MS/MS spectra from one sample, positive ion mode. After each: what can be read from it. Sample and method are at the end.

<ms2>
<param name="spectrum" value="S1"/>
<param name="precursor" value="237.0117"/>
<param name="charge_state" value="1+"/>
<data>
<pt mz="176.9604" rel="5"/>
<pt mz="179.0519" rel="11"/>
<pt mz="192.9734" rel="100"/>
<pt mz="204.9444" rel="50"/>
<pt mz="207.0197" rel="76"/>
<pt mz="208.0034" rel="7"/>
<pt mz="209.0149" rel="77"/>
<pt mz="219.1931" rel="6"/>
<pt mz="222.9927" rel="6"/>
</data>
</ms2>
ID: Reads as inorganic or metal-containing ion. A better scan would help confirm this. Elutes at 12.0 min.

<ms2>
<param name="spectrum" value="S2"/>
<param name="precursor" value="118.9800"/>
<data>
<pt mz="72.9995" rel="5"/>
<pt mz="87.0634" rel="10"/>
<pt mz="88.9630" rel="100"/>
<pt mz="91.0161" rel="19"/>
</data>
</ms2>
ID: Reads as inorganic or metal-containing ion. A better scan would help confirm this. Elutes at 10.8 min.

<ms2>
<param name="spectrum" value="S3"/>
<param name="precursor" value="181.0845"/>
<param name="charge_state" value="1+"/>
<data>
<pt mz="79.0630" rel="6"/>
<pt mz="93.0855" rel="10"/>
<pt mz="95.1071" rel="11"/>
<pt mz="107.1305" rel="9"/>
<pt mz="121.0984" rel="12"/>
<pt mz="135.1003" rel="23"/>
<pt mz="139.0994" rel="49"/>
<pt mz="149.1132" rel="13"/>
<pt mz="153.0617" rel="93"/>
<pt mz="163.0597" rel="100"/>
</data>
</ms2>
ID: Best ion formula, uncertain: C10H13O3+. A better scan would help confirm this. Some main peaks are unassigned, so the spectrum may be mixed. Elutes at 11.1 min.

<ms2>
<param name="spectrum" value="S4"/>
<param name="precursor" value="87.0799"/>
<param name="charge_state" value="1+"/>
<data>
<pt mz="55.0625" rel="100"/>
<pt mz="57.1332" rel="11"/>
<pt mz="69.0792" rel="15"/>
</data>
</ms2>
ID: Best ion formula, uncertain: C5H11O+. A better scan would help confirm this. Some main peaks are unassigned, so the spectrum may be mixed. Elutes at 11.9 min.

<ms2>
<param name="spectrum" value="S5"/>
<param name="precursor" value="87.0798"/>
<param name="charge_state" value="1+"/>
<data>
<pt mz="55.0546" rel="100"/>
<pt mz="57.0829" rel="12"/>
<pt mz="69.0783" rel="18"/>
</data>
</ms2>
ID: Likely formula C5H10O ([M+H]+, ion C5H11O+). Class: Organooxygen compounds. A better scan would help confirm this. Elutes at 11.9 min.
Ranked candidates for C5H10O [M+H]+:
- Pentanal, CCCCC=O, p=0.06
- 2-Pentanone, CCCC(C)=O, p=0.05
- Isovaleraldehyde, CC(C)CC=O, p=0.04
- other, p=0.85
Assigned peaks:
- 55.0546 C4H7+ loss of CH4O

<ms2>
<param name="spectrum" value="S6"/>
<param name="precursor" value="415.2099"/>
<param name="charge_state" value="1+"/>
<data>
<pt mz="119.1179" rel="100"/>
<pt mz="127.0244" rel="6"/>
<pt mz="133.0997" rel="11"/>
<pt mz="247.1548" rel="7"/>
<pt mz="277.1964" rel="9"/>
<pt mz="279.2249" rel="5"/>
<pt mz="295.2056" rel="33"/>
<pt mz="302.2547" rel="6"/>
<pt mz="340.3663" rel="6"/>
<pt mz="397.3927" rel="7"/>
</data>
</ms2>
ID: Best ion formula, uncertain: C24H31O6+. A better scan would help confirm this. Some main peaks are unassigned, so the spectrum may be mixed. Elutes at 11.4 min.

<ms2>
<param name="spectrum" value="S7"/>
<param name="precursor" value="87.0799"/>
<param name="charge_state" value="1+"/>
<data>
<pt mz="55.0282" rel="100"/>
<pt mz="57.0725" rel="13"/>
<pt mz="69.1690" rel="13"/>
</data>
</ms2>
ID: Ion formula C5H11O+; adduct and structure open. A better scan would help confirm this. Some main peaks are unassigned, so the spectrum may be mixed. Elutes at 12.0 min.

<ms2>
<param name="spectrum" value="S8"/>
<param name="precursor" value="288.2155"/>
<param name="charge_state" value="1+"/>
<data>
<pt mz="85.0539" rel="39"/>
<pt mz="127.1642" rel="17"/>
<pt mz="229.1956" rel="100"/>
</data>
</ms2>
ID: Best ion formula, uncertain: C15H30NO4+. A better scan would help confirm this. Some main peaks are unassigned, so the spectrum may be mixed. Elutes at 10.4 min.

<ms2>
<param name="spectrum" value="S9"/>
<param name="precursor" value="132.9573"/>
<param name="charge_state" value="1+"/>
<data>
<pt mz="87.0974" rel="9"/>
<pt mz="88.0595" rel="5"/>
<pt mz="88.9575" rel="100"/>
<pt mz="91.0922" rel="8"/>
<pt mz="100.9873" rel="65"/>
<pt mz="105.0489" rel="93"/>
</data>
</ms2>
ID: Reads as inorganic or metal-containing ion. A better scan would help confirm this. Elutes at 10.7 min.

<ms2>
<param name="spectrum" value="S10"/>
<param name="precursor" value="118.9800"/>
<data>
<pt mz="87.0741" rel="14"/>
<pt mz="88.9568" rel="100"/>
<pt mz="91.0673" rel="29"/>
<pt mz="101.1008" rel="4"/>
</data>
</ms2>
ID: Reads as inorganic or metal-containing ion. A better scan would help confirm this. Elutes at 9.8 min.

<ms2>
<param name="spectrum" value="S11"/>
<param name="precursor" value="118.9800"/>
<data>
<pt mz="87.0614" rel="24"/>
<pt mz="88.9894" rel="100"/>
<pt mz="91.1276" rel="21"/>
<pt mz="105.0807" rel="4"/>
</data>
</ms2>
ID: Reads as inorganic or metal-containing ion. A better scan would help confirm this. Elutes at 11.6 min.

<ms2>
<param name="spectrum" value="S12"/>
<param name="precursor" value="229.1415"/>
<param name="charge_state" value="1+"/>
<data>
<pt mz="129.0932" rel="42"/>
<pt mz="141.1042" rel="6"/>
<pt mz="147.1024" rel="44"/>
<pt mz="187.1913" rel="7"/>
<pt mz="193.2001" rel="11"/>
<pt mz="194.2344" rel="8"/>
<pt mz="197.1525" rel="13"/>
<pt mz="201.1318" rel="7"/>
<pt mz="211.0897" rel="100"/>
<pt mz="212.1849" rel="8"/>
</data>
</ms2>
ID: Best ion formula, uncertain: C12H21O4+. A better scan would help confirm this. Some main peaks are unassigned, so the spectrum may be mixed. Elutes at 11.0 min.

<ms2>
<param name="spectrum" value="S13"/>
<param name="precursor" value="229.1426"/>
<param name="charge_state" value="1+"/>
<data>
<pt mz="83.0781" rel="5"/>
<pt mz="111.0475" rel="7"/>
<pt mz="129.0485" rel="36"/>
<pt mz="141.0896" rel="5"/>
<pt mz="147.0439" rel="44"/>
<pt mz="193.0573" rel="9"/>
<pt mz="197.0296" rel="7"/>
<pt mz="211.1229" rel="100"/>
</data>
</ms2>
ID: Best ion formula, uncertain: C12H21O4+. A better scan would help confirm this. Some main peaks are unassigned, so the spectrum may be mixed. Elutes at 10.0 min.

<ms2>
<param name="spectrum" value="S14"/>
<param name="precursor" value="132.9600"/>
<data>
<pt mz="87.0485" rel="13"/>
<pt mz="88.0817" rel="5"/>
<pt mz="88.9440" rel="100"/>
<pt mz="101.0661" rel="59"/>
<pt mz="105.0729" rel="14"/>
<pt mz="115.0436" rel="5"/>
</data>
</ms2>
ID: Reads as inorganic or metal-containing ion. A better scan would help confirm this. Elutes at 9.2 min.

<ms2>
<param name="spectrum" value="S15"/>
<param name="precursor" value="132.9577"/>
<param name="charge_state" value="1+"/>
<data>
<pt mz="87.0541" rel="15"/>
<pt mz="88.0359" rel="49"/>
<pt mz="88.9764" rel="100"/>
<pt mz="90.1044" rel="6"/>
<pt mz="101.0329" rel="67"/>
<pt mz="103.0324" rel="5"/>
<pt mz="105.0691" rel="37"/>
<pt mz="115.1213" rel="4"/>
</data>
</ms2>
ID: Reads as inorganic or metal-containing ion. A better scan would help confirm this. Elutes at 9.9 min.

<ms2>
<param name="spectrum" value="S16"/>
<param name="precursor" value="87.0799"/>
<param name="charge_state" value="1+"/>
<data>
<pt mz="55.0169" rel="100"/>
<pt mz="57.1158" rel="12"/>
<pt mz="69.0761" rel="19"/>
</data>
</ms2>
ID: Best ion formula, uncertain: C5H11O+. A better scan would help confirm this. Some main peaks are unassigned, so the spectrum may be mixed. Elutes at 11.8 min.

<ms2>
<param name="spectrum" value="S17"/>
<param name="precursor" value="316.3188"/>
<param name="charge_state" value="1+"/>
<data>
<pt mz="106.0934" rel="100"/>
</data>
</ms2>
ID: Best ion formula, uncertain: C19H42NO2+. A better scan would help confirm this. Some main peaks are unassigned, so the spectrum may be mixed. Elutes at 11.1 min.

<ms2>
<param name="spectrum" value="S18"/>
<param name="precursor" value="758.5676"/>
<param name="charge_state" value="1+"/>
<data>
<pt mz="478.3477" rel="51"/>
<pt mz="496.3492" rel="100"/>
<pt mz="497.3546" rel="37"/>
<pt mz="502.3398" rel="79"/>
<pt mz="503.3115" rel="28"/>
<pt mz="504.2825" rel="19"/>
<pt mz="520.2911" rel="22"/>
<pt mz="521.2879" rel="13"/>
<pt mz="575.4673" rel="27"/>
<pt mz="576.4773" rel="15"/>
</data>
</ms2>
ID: Best ion formula, uncertain: C42H81NO8P+. A better scan would help confirm this. Elutes at 11.9 min.

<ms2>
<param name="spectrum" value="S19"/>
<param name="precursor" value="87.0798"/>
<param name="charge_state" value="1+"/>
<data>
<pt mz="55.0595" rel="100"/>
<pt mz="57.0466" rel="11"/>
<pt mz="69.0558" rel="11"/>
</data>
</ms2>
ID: Best ion formula, uncertain: C5H11O+. A better scan would help confirm this. Some main peaks are unassigned, so the spectrum may be mixed. Elutes at 12.1 min.

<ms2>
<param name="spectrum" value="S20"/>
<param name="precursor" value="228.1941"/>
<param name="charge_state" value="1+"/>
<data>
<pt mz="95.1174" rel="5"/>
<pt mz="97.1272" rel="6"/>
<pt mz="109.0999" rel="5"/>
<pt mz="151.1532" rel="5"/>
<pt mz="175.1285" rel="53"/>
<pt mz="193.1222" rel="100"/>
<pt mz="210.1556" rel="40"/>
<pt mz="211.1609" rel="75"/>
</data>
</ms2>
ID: Best ion formula, uncertain: C13H26NO2+. A better scan would help confirm this. Some main peaks are unassigned, so the spectrum may be mixed. Elutes at 11.0 min.

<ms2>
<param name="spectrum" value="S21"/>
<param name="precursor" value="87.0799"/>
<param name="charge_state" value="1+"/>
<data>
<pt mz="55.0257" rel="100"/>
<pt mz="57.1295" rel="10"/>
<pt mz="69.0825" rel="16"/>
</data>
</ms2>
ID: Best ion formula, uncertain: C5H11O+. A better scan would help confirm this. Some main peaks are unassigned, so the spectrum may be mixed. Elutes at 12.0 min.

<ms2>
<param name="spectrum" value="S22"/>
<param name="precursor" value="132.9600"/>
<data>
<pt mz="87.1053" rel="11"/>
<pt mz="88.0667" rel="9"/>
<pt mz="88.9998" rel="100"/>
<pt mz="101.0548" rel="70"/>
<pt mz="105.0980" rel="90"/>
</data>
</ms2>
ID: Reads as inorganic or metal-containing ion. A better scan would help confirm this. Elutes at 10.4 min.

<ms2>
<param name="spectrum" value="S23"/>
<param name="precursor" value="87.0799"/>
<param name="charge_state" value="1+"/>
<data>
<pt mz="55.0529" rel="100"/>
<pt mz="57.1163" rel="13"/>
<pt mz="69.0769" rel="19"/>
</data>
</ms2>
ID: Best ion formula, uncertain: C5H11O+. Elutes at 11.8 min.
Ranked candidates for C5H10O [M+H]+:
- 2-methylbutanal, CCC(C)C=O, p=0.32
- other, p=0.68
Assigned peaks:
- 55.0529 C4H7+ loss of CH4O

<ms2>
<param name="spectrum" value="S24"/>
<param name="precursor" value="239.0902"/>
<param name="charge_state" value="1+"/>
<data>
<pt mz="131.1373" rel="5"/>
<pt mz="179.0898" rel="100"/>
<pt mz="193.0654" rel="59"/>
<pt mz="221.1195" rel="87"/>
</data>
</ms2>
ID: Best ion formula, uncertain: C12H15O5+. A better scan would help confirm this. Some main peaks are unassigned, so the spectrum may be mixed. Elutes at 10.4 min.

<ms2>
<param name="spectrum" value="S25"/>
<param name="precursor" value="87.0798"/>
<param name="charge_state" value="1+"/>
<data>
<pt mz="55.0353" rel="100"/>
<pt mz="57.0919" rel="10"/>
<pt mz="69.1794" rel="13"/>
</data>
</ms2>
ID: Ion formula C5H11O+; adduct and structure open. A better scan would help confirm this. Some main peaks are unassigned, so the spectrum may be mixed. Elutes at 12.1 min.

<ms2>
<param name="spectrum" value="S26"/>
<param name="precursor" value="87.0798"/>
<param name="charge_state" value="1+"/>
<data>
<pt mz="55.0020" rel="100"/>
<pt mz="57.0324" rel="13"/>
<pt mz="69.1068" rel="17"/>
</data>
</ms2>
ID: Best ion formula, uncertain: C5H11O+. A better scan would help confirm this. Some main peaks are unassigned, so the spectrum may be mixed. Elutes at 12.0 min.

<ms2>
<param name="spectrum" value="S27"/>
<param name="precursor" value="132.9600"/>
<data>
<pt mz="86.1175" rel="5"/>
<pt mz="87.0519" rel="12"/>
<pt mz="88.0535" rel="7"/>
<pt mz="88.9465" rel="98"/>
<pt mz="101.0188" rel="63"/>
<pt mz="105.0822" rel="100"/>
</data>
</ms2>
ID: Reads as inorganic or metal-containing ion. A better scan would help confirm this. Elutes at 10.8 min.

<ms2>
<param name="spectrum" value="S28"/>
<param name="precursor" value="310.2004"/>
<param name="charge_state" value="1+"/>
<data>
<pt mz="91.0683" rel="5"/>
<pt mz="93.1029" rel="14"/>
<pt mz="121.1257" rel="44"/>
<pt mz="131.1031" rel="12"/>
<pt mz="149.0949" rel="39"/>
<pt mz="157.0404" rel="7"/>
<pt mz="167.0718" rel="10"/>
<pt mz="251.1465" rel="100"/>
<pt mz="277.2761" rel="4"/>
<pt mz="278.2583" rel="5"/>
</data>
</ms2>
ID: Best ion formula, uncertain: C15H29NNaO4+. Another ion of the same compound would help confirm this. Some main peaks are unassigned, so the spectrum may be mixed. Elutes at 10.3 min.

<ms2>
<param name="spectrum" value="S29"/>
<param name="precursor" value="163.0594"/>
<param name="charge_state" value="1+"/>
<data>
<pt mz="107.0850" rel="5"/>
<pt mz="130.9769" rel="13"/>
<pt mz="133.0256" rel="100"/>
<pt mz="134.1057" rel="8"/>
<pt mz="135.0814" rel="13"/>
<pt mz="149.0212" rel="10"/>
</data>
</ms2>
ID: Best ion formula, uncertain: C6H11O5+. A better scan would help confirm this. Some main peaks are unassigned, so the spectrum may be mixed. Elutes at 10.7 min.

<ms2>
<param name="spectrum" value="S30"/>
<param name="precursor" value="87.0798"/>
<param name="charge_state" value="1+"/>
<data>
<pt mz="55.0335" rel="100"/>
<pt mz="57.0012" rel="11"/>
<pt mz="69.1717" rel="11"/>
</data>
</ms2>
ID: Best ion formula, uncertain: C5H11O+. A better scan would help confirm this. Some main peaks are unassigned, so the spectrum may be mixed. Elutes at 12.0 min.

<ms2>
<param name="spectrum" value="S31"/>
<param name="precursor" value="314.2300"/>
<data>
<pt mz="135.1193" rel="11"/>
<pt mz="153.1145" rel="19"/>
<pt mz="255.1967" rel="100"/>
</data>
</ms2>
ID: Best ion formula, uncertain: C17H32NO4+. A better scan would help confirm this. Elutes at 10.8 min.
Assigned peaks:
- 255.1967 C15H27O3+ loss of C2H5NO

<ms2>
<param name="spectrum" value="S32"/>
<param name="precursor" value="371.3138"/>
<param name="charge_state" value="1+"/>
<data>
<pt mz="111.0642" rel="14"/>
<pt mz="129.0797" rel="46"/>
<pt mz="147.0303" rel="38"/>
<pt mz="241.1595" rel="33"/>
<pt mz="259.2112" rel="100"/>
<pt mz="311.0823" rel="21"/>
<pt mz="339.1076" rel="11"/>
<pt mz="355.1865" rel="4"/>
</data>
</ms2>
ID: Best ion formula, uncertain: C22H43O4+. A better scan would help confirm this. Some main peaks are unassigned, so the spectrum may be mixed. Elutes at 11.7 min.

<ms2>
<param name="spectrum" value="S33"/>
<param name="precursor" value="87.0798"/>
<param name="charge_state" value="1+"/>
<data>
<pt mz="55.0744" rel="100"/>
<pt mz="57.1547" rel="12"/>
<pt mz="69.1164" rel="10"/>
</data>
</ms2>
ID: Best ion formula, uncertain: C5H11O+. A better scan would help confirm this. Some main peaks are unassigned, so the spectrum may be mixed. Elutes at 12.1 min.

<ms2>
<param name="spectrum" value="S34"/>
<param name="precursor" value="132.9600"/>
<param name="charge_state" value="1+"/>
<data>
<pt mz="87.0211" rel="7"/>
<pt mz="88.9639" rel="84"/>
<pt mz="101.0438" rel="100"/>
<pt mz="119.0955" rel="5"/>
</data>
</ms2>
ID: Reads as inorganic or metal-containing ion. A better scan would help confirm this. Elutes at 11.6 min.

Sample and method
MS platform: LTQ Orbitrap Velos (Thermo Scientific)
Run type: pooled QC
Data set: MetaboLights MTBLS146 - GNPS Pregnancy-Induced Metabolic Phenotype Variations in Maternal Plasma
